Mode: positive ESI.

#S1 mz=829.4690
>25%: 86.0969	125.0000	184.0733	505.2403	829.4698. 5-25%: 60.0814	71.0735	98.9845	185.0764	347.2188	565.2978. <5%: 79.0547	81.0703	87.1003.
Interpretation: Small ions: 86.0969 C5H12N+, 60.0814 C3H10N+. No confident formula. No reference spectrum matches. Retention time: 899 s.

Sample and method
Source: Arabidopsis thaliana
Mass spectrometer: Q Exactive
Run details: treatment: wounding; material: leaves; genotype: wild type (Col); method: C18 reverse phase, positive ESI, Q Exactive; extract: methanol-water (1:1); time: 0 h after wounding; setting: ambient light
Title: Athaliana WT mutant 0-6h positive mode
